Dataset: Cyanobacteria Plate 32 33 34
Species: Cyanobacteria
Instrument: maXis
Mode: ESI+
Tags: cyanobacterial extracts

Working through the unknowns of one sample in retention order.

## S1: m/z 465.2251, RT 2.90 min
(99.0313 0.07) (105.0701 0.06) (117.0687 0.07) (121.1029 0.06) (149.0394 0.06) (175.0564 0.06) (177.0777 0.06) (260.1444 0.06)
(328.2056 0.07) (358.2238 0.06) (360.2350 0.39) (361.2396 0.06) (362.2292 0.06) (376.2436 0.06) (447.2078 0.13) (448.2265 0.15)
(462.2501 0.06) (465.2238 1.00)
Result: By mass alone: 105.0701 C8H9+.

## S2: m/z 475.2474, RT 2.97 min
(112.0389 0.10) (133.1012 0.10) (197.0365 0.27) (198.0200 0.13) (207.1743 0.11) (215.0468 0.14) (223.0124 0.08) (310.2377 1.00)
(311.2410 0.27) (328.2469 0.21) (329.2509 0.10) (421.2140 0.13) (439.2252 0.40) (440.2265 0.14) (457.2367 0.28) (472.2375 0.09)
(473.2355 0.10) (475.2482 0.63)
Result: Precursor loses H2O to 457.2367, 2 H2O to 439.2252, 3 H2O to 421.2140. By mass alone: 133.1012 C10H13+, 112.0389 C5H6NO2+. Candidate ion formulas, none certain: C22H39N2O7S+ (84% of fragment height).

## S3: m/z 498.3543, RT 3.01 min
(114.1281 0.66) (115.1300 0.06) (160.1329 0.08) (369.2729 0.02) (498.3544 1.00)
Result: By mass alone: 114.1281 C7H16N+. Candidate ion formulas, none certain: C28H53NO2PS+ (80% of fragment height).

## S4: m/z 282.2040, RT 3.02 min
(105.0678 0.02) (107.0856 0.03)(C8H11+) (119.0893 0.02) (128.0734 0.02) (142.0754 0.03) (189.1304 0.02) (202.1228 0.02) (223.1668 0.03)(C12H24NaO2+ (loss of C2H5NO))
(229.1232 0.02) (247.1674 0.03) (264.2296 0.03) (282.2032 1.00)(C14H29NNaO3+ precursor)
Result: Best ion formula, uncertain: C14H29NNaO3+. Estimated probability 0.52.

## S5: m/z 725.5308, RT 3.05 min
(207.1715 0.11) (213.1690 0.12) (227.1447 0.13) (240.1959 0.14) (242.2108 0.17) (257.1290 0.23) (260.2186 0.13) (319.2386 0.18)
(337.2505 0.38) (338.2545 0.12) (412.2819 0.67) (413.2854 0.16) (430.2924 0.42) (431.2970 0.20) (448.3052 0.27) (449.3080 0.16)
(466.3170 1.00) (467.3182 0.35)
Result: Not annotated.

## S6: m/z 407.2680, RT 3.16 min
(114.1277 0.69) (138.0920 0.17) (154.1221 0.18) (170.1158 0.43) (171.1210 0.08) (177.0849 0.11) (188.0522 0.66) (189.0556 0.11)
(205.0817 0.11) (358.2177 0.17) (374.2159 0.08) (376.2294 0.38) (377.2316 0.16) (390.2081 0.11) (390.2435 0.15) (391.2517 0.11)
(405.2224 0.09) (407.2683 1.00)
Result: By mass alone: 138.0920 C8H12NO+, 114.1277 C7H16N+.

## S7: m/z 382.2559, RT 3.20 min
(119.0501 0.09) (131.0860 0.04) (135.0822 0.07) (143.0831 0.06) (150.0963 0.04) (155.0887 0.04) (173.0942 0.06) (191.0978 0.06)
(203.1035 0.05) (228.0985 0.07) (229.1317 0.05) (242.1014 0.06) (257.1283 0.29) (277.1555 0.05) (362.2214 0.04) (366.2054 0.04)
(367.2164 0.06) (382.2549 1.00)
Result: Best ion formula, uncertain: C19H37NNaO5+. This ion alone may not settle the call.

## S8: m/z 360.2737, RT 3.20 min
(100.0777 0.06) (101.0595 0.10)(C5H9O2+) (105.0676 0.06) (107.0856 0.05)(C8H11+) (109.0654 0.06)(C7H9O+) (112.0407 0.12) (118.0867 0.08)(C5H12NO2+) (125.0957 0.05)(C8H13O+)
(185.1221 0.05) (187.1122 0.05)(C13H15O+) (310.2390 0.05)(C18H32NO3+ (loss of CH6O2)) (324.2522 0.39)(C19H34NO3+ (loss of 2 H2O)) (325.2541 0.11) (326.1900 0.06) (342.2635 1.00)(C19H36NO4+ (loss of H2O)) (343.1553 0.05)
(343.2624 0.31) (360.2729 0.21)(C19H38NO5+ precursor)
Result: Likely formula C19H37NO5 ([M+H]+, ion C19H38NO5+). Estimated probability 0.72.

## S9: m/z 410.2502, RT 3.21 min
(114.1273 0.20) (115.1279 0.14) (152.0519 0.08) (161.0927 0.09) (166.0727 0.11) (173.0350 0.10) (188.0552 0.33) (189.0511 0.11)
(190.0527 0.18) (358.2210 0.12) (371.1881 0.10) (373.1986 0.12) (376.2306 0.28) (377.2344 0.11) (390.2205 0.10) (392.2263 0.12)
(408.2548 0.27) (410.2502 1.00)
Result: By mass alone: 114.1273 C7H16N+.

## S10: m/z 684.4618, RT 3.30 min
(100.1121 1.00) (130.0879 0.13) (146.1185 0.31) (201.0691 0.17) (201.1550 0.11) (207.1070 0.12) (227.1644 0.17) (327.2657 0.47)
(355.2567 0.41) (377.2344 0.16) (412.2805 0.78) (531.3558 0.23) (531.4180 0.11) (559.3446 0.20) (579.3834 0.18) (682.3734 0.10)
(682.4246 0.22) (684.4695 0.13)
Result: By mass alone: 146.1185 C7H16NO2+, 100.1121 C6H14N+.

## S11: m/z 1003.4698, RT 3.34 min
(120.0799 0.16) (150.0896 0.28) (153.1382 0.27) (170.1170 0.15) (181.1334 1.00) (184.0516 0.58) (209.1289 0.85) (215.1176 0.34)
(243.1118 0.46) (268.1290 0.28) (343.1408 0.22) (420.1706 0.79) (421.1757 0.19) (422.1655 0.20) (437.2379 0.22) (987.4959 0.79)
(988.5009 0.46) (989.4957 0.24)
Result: By mass alone: 153.1382 C9H17N2+.

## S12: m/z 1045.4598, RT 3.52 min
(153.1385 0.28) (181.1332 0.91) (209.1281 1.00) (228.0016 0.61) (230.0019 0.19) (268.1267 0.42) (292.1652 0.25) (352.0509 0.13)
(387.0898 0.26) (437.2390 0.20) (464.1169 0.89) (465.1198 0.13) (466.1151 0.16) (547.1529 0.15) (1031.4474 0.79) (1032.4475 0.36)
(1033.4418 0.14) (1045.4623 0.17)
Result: By mass alone: 153.1385 C9H17N2+.

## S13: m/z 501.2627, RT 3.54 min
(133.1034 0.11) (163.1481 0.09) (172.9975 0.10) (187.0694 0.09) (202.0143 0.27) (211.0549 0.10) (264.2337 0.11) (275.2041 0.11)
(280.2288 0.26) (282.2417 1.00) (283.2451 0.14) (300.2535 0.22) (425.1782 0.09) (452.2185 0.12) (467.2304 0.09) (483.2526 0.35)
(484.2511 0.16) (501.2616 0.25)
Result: Precursor loses H2O to 483.2526. By mass alone: 163.1481 C12H19+.

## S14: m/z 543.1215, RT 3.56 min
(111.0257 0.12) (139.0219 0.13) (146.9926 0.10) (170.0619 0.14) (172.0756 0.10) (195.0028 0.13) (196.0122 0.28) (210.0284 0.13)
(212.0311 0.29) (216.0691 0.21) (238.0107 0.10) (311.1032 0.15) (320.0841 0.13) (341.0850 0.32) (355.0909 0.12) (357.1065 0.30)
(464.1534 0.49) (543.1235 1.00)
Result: Not annotated.

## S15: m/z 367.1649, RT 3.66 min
(109.1008 0.05)(C8H13+) (144.0633 0.04) (151.1122 0.05)(C10H15O+) (155.1050 0.07)(C7H16NaO2+) (159.1140 0.05) (161.1299 0.04) (173.1111 0.05) (195.1379 0.08)(C12H19O2+)
(219.0985 0.13)(C11H16NaO3+) (221.1207 0.05) (273.1749 0.04) (278.2221 0.04) (313.1711 0.06) (331.1880 1.00)(C18H28NaO4+ (loss of HCl)) (332.1898 0.13) (333.2033 0.11)
(365.2276 0.13) (367.1637 0.53)(C18H29ClNaO4+ precursor)
Result: Best ion formula, uncertain: C18H29ClNaO4+. Estimated probability 0.84.

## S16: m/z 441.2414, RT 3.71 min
(105.0692 0.04) (153.0454 0.04) (179.0269 0.16)(C8H7N2OS+) (180.0131 0.05) (197.0376 1.00) (198.0369 0.16)(C12H8NS+) (199.0534 0.19) (200.0344 0.05)(C11H6NO3+)
(207.1749 0.05)(C14H23O+) (215.0476 0.11) (241.0273 0.12) (242.0273 0.04)(C13H8NO2S+) (421.2145 0.62) (422.2190 0.23) (423.2271 0.28) (424.2350 0.07)
(439.2267 0.06) (441.2417 0.09)(C22H37N2O5S+ precursor)
Result: Best ion formula, uncertain: C22H37N2O5S+. Estimated probability 0.67.

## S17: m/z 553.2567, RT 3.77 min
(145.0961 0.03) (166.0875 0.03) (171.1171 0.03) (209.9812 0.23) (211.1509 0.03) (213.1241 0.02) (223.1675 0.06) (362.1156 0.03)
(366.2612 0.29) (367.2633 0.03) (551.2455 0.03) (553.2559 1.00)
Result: By mass alone: 171.1171 C13H15+, 145.0961 C6H13N2O2+.

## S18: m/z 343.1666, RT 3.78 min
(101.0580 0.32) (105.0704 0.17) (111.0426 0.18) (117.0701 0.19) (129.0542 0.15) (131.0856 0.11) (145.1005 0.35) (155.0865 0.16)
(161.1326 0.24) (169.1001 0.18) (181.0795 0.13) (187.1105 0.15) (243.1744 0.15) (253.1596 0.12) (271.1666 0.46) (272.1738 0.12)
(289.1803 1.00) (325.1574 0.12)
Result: By mass alone: 161.1326 C12H17+, 155.0865 C12H11+, 145.1005 C11H13+, 131.0856 C10H11+, 117.0701 C9H9+, 105.0704 C8H9+.

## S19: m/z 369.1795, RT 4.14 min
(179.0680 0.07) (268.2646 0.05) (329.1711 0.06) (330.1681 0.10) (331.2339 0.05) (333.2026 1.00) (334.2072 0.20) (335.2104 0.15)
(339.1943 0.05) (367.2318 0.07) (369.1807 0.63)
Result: Precursor loses HCl to 333.2026. Candidate ion formulas, none certain: C24H27ClF+ (40% of fragment height).

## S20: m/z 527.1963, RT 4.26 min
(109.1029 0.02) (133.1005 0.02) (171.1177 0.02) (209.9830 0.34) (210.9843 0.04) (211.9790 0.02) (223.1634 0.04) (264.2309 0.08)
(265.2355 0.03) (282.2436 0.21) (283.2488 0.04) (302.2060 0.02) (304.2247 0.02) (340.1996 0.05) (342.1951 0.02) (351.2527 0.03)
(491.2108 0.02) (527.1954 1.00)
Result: By mass alone: 171.1177 C13H15+, 133.1005 C10H13+.

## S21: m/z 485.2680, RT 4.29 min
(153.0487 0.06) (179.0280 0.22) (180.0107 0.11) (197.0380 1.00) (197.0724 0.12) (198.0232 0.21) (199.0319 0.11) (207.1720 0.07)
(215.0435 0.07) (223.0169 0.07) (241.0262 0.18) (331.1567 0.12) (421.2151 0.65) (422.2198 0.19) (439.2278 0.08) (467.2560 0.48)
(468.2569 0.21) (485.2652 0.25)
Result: Precursor loses H2O to 467.2560.

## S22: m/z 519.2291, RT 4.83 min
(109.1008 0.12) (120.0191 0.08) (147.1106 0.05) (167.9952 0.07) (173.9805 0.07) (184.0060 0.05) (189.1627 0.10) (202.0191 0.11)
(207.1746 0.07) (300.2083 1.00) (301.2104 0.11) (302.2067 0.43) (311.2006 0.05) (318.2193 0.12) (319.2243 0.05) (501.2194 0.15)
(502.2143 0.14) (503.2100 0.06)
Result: Precursor loses H2O to 501.2194. By mass alone: 109.1008 C8H13+. Candidate ion formulas, none certain: C28H36N2NaO4S+ (90% of fragment height).

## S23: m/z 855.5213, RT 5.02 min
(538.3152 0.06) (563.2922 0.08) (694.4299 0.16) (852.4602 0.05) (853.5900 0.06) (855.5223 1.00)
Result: Likely formula C43H72N6O10 ([M+Na]+, ion C43H72N6NaO10+). This ion alone may not settle the call. Estimated probability 0.72.

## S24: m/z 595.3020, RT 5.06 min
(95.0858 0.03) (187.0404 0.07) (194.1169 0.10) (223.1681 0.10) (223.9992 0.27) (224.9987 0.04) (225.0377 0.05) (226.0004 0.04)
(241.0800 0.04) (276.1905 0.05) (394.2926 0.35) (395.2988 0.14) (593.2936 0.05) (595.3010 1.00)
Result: By mass alone: 95.0858 C7H11+. Candidate ion formulas, none certain: C28H48N2NaO8S+ (94% of fragment height).

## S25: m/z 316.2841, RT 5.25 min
(105.0679 0.06) (106.0865 0.66)(C4H12NO2+) (107.0899 0.05) (119.0896 0.05) (131.0835 0.05) (147.0804 0.05) (157.1025 0.06) (162.9728 0.06)
(180.9819 0.06) (189.1248 0.05) (211.2054 0.05)(C14H27O+) (255.2301 0.28)(C16H31O2+ (loss of C2H7NO)) (256.2343 0.06) (277.1396 0.06) (298.2728 0.15)(C18H36NO2+ (loss of H2O)) (299.1991 0.04)
(299.2731 0.05) (316.2828 1.00)(C18H38NO3+ precursor)
Result: Tentatively N,N-bis(2-hydroxyethyl)tetradecanamide, CCCCCCCCCCCCCC(=O)N(CCO)CCO or a related isomer (C18H37NO3, [M+H]+). Estimated probability 0.67.
Structure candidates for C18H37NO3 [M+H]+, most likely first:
N,N-bis(2-hydroxyethyl)tetradecanamide, CCCCCCCCCCCCCC(=O)N(CCO)CCO, p=0.67
not listed, p=0.33
